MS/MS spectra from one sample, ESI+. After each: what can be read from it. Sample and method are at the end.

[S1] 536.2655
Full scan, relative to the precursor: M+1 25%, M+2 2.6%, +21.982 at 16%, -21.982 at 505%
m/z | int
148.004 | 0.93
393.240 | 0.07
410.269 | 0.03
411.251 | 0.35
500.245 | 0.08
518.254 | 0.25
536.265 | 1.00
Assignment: [M+Na]+ of C26H43NO7S; probably CC(CCC(=O)NCCS(=O)(=O)O)C1CCC2C3C(O)CC4CC(=O)CCC4(C)C3CC(O)C12C or a near isomer. Likely class: Steroids and steroid derivatives. RT = 12.5 min Collision energy 30.
Chance of each structure for C26H43NO7S [M+Na]+: CC(CCC(=O)NCCS(=O)(=O)O)C1CCC2C3C(O)CC4CC(=O)CCC4(C)C3CC(O)C12C 0.15 | not listed 0.85
Peak assignments: 411.251 = C24H36NaO4+ | 518.254 = C26H41NNaO6S+ | 536.265 = C26H43NNaO7S+ precursor

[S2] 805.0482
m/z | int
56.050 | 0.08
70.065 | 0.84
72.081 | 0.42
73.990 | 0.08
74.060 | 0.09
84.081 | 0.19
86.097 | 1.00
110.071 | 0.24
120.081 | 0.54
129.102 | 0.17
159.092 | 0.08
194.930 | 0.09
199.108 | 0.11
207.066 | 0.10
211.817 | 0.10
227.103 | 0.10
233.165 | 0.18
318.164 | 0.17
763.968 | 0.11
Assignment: Small ions: 129.102 C6H13N2O+, 120.081 C8H10N+, 110.071 C5H8N3+, 86.097 C5H12N+, 84.081 C5H10N+, 74.060 C3H8NO+, 72.081 C4H10N+, 70.065 C4H8N+, 56.050 C3H6N+. Often a marker: 120.081 (phenylalanine immonium), 110.071 (histidine immonium), 86.097 (leucine or isoleucine immonium); isomers are possible. RT = 12.5 min Collision energy 30.

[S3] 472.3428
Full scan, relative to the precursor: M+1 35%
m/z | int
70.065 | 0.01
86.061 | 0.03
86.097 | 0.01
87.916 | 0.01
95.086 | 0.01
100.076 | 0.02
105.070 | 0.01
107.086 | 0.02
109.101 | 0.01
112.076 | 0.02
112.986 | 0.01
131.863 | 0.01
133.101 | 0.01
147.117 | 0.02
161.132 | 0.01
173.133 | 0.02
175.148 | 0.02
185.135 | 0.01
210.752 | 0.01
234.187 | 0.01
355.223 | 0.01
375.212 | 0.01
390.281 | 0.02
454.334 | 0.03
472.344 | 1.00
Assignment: Ion formula probably C29H46NO4+. RT = 13.1 min Collision energy 30.
Peak assignments: 70.065 = C4H8N+ | 86.061 = C4H8NO+ | 86.097 = C5H12N+ | 95.086 = C7H11+ | 100.076 = C5H10NO+ | 105.070 = C8H9+ | 107.086 = C8H11+ | 109.101 = C8H13+ | 112.076 = C6H10NO+ | 112.986 = C4HO4+ | 133.101 = C10H13+ | 147.117 = C11H15+ | 161.132 = C12H17+ | 173.133 = C13H17+ | 175.148 = C13H19+ | 472.344 = C29H46NO4+ precursor

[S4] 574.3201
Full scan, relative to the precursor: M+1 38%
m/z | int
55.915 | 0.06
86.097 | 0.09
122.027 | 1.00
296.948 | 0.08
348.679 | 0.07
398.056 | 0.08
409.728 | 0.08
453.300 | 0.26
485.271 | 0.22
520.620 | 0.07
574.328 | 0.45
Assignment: Formula candidates: C32H48NO6S+ (58% of fragment height). If C32H48NO6S+: fragments: 485.271 C29H41O4S+, 453.300 C29H41O4+, 122.027 C3H8NO2S+, 86.097 C5H12N+. RT = 12.8 min Collision energy 30.

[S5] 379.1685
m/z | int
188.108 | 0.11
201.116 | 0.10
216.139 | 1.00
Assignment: Ion formula probably C19H27N2O4S+. Likely class: Carboxylic acids and derivatives. RT = 13.2 min Collision energy 30.
Peak assignments: 188.108 = C12H14NO+ | 201.116 = C13H15NO+• | 216.139 = C14H18NO+

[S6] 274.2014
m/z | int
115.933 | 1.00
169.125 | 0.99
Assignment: Ion formula probably C14H28NO4+. This ion alone may not settle the call. RT = 13.0 min Collision energy 30.

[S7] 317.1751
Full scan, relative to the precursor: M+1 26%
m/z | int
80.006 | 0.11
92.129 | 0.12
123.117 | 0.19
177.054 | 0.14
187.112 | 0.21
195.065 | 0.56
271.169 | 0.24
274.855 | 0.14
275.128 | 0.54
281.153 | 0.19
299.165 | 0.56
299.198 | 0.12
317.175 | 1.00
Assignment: The ion is C19H25O4+. RT = 12.2 min Collision energy 30.
Peak assignments: 123.117 = C9H15+ | 177.054 = C10H9O3+ | 187.112 = C13H15O+ | 195.065 = C10H11O4+ | 271.169 = C18H23O2+ | 275.128 = C16H19O4+ | 281.153 = C19H21O2+ | 317.175 = C19H25O4+ precursor

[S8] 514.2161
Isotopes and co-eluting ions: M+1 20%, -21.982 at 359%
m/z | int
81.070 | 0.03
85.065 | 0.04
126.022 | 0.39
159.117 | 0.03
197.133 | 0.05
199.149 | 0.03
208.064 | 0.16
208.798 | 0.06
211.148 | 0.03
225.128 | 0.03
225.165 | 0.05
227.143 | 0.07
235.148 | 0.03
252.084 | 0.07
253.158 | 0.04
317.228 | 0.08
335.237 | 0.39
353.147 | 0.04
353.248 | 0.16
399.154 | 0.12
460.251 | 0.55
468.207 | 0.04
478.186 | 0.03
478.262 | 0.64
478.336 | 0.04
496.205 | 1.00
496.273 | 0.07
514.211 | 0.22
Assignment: The ion is C24H33N3NaO8+. This ion alone may not settle the call. RT = 12.4 min Collision energy 30.

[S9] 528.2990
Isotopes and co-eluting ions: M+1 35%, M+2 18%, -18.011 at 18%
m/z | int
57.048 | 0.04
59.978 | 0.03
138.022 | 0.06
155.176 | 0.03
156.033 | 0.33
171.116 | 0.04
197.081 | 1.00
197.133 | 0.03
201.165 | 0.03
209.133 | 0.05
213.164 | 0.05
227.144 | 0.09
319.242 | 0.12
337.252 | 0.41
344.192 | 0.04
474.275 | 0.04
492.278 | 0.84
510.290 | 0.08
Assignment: C27H46NO7S+; most likely C27H45NO7S as [M+H]+. No structure assigned. Likely class: Steroids and steroid derivatives. RT = 13.1 min Collision energy 30.
Chance of each structure for C27H45NO7S [M+H]+: CC(CCC(=O)N1CC(S(=O)(=O)O)C1)C1CCC2C3C(O)CC4CC(O)CCC4(C)C3CC(O)C12C 0.34 | not listed 0.66
Peak assignments: 138.022 = C3H8NO3S+ | 156.033 = C3H10NO4S+ | 197.081 = C10H13O4+ | 209.133 = C16H17+ | 213.164 = C16H21+ | 227.144 = C16H19O+ | 319.242 = C24H31+ | 337.252 = C24H33O+ | 492.278 = C27H42NO5S+ | 510.290 = C27H44NO6S+

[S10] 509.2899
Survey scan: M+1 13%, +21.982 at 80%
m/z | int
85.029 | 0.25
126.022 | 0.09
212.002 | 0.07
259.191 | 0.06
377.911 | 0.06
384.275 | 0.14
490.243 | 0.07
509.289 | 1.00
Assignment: C23H45N2O8S+; most likely C23H44N2O8S as [M+H]+. No structure assigned. Likely class: Fatty Acyls. This scan alone may not settle the call. RT = 12.5 min Collision energy 30.
Chance of each structure for C23H44N2O8S [M+H]+: C[N+](C)(C)CC(CC(=O)[O-])OC(=O)CCCCCCCCCCCCC(=O)NCCS(=O)(=O)O (in silico) 0.20 | not listed 0.80
Peak assignments: 85.029 = C4H5O2+ | 126.022 = C2H8NO3S+ | 212.002 = C8H6NO4S+ | 259.191 = C14H27O4+ | 384.275 = C21H38NO5+ | 509.289 = C23H45N2O8S+ precursor

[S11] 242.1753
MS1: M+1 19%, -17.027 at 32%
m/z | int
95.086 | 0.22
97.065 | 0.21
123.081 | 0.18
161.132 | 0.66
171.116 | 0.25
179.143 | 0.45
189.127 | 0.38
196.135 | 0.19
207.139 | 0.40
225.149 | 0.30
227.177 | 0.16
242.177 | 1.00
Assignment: C13H24NO3+; most likely C13H20O3 as [M+NH4]+. No structure assigned. RT = 12.3 min Collision energy 30.
Peak assignments: 95.086 = C7H11+ | 97.065 = C6H9O+ | 123.081 = C8H11O+ | 161.132 = C12H17+ | 171.116 = C13H15+ | 179.143 = C12H19O+ | 189.127 = C13H17O+ | 207.139 = C13H19O2+ | 225.149 = C13H21O3+ | 242.177 = C13H24NO3+ precursor

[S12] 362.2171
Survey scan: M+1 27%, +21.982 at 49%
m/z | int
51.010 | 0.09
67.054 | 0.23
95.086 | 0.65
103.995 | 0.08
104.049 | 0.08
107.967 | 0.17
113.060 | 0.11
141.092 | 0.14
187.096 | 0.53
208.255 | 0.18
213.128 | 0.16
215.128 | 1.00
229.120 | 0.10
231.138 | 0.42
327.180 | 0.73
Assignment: Mass differences fit H2O + NH3 to 327.180. Formula candidates: C17H32NO7+ (78% of fragment height). If C17H32NO7+: fragments: 327.180 C17H27O6+, 231.138 C15H19O2+, 215.128 C11H19O4+, 213.128 C15H17O+, 187.096 C9H15O4+, 141.092 C8H13O2+, 113.060 C6H9O2+, 104.049 C7H6N+, 95.086 C7H11+, 67.054 C5H7+. RT = 12.8 min Collision energy 30.

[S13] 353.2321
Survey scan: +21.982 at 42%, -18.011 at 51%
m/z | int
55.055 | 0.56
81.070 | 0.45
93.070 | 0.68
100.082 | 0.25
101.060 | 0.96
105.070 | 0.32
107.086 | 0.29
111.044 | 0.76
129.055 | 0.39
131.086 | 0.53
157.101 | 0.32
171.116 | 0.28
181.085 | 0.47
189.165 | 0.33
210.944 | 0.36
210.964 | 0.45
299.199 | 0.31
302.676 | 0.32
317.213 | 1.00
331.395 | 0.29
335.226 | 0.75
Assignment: The ion is C20H33O5+. RT = 12.7 min Collision energy 30.
Chance of each structure for C20H32O5 [M+H]+: PGI2, CCCCCC(O)C=CC1C(O)CC2OC(=CCCCC(=O)O)CC21 0.29 | not listed 0.71
Peak assignments: 55.055 = C4H7+ | 81.070 = C6H9+ | 93.070 = C7H9+ | 101.060 = C5H9O2+ | 105.070 = C8H9+ | 107.086 = C8H11+ | 111.044 = C6H7O2+ | 129.055 = C6H9O3+ | 131.086 = C10H11+ | 157.101 = C12H13+ | 181.085 = C10H13O3+ | 189.165 = C14H21+

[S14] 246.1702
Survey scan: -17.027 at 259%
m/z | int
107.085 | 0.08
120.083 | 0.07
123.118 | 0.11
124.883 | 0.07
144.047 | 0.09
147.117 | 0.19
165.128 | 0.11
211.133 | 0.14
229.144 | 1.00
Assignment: Tentatively the lipid FA 12:2;O2 (C12H20O4, [M+NH4]+). RT = 13.0 min Collision energy 30.
Peak assignments: 107.085 = C8H11+ | 147.117 = C11H15+ | 165.128 = C11H17O+ | 211.133 = C12H19O3+ | 229.144 = C12H21O4+

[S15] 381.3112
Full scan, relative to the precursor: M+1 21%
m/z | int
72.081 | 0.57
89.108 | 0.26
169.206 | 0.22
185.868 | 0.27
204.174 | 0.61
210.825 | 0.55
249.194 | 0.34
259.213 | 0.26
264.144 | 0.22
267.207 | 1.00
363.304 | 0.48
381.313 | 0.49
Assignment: Ion formula probably C22H41N2O3+. RT = 13.4 min Collision energy 30.
Peak assignments: 72.081 = C4H10N+ | 89.108 = C4H13N2+ | 204.174 = C14H22N+ | 267.207 = C15H27N2O2+ | 381.313 = C22H41N2O3+ precursor

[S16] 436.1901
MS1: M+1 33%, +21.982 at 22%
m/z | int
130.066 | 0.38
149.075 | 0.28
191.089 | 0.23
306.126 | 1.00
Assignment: C21H30N3O5S+; most likely C21H29N3O5S as [M+H]+. No structure assigned. This scan alone may not settle the call. RT = 12.5 min Collision energy 30.
Chance of each structure for C21H29N3O5S [M+H]+: CC(C)(CO)C(O)C(=O)NCCC(=O)NCCSC(=O)Cc1c[nH]c2ccccc12 (in silico) 0.10 | not listed 0.90
Peak assignments: 130.066 = C9H8N+ | 149.075 = C5H13N2OS+ | 191.089 = C12H15S+ | 306.126 = C20H18O3+•

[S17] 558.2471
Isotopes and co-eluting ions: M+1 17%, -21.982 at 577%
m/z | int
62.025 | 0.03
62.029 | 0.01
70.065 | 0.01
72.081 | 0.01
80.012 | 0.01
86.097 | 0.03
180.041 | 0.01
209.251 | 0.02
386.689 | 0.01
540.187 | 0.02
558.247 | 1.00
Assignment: Small ions: 86.097 C5H12N+, 72.081 C4H10N+, 70.065 C4H8N+. Often a marker: 86.097 (leucine or isoleucine immonium), 70.065 (proline immonium); isomers are possible. RT = 12.5 min Collision energy 30.

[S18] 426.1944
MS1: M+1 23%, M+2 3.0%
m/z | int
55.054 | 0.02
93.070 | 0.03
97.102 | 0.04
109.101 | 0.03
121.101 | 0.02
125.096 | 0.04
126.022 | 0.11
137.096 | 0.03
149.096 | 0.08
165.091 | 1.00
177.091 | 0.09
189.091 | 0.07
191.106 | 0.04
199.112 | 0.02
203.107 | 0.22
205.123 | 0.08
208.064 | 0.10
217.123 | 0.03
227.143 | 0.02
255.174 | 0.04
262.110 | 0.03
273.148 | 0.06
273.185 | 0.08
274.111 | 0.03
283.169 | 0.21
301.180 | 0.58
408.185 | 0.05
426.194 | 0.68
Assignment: C21H32NO6S+; most likely C21H31NO6S as [M+H]+. No structure assigned. RT = 12.8 min Collision energy 30.
Peak assignments: 97.102 = C7H13+ | 125.096 = C8H13O+ | 126.022 = C2H8NO3S+ | 149.096 = C10H13O+ | 165.091 = C10H13O2+ | 177.091 = C11H13O2+ | 189.091 = C12H13O2+ | 203.107 = C13H15O2+ | 205.123 = C13H17O2+ | 208.064 = C7H14NO4S+ | 255.174 = C18H23O+ | 273.148 = C17H21O3+ | 273.185 = C18H25O2+ | 283.169 = C19H23O2+ | 301.180 = C19H25O3+ | 408.185 = C21H30NO5S+ | 426.194 = C21H32NO6S+ precursor

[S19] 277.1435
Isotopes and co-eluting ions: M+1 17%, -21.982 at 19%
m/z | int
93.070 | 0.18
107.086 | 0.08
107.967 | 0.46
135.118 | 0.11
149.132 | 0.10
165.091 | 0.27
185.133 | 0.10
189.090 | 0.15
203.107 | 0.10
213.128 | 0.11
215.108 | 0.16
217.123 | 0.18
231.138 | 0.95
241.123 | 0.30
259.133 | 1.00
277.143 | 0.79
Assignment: C16H21O4+; most likely C16H20O4 as [M+H]+. No structure assigned. RT = 13.3 min Collision energy 30.
Chance of each structure: CC1=C(C)C(=O)C(CCC2(C)CCC(=O)O2)=C(C)C1=O as [M+H]+ 0.21 | CC(=CCC1=C(C)C(=O)C(C)=C(C)C1=O)CCC(=O)O as [M+H]+ 0.16 | Tocopheronic acid, CC1=C(C)C(=O)C(CCC(C)(O)CCC(=O)O)=C(C)C1=O as [M+H-H2O]+ 0.07 | not listed 0.56
Peak assignments: 93.070 = C7H9+ | 107.086 = C8H11+ | 149.132 = C11H17+ | 165.091 = C10H13O2+ | 185.133 = C14H17+ | 189.090 = C12H13O2+ | 203.107 = C13H15O2+ | 213.128 = C15H17O+ | 217.123 = C14H17O2+ | 231.138 = C15H19O2+ | 241.123 = C16H17O2+ | 259.133 = C16H19O3+ | 277.143 = C16H21O4+ precursor

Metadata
MS platform: Thermo Q Exactive Orbitrap
Run type: pooled QC
Sample: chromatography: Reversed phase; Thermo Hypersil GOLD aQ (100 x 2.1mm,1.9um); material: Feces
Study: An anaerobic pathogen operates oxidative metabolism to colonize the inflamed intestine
